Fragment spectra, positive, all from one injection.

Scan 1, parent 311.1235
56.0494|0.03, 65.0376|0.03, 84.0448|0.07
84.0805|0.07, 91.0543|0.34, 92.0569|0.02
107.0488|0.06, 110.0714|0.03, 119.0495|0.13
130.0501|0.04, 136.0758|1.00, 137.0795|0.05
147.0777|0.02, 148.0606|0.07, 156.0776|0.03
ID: Likely tyrosylglutamic acid, NC(Cc1ccc(O)cc1)C(=O)NC(CCC(=O)O)C(=O)O or a close isomer (C14H18N2O6, [M+H]+). Likely class: Carboxylic acids and derivatives. Retention time: 150 s.
Structure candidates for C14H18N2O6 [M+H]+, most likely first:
  tyrosylglutamic acid, NC(Cc1ccc(O)cc1)C(=O)NC(CCC(=O)O)C(=O)O 0.75
  something else 0.25

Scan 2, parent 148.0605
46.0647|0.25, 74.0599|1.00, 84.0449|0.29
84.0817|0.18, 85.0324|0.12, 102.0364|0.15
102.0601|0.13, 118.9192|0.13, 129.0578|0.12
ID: Likely formula C5H9NO4 ([M+H]+, ion C5H10NO4+). Likely class: Carboxylic acids and derivatives. This scan alone may not settle the call. Retention time: 151 s.
Structure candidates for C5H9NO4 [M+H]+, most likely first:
  2-formamido-3-hydroxybutanoic acid, CC(O)C(NC=O)C(=O)O 0.12
  2-amino-4-formyloxybutanoic acid, NC(CCOC=O)C(=O)O 0.03
  something else 0.85

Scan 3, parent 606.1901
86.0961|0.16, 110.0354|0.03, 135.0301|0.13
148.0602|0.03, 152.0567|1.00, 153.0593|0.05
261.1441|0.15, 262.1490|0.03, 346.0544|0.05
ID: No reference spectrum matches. Formula: undetermined. Low-mass fragments fit 135.0301 C5H3N4O+, 86.0961 C5H12N+. Possible markers: 86.0961 (leucine or isoleucine immonium). Retention time: 151 s.

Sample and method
Source: Pseudomonas aeruginosa
MS platform: timsTOF Pro
Preparation in this study: Cell pellets extracted in methanol with internal standards, dried, resuspended in 50% acetonitrile with 0.1% formic acid; reversed-phase C18 UHPLC on a Bruker timsTOF Pro, ESI positive.
Extract: methanol
Method: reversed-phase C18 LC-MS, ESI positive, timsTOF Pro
Time: grown to OD600 about 2
Material: bacterial cell pellet
Medium: LB medium
Strain: isolate ESP088
Study: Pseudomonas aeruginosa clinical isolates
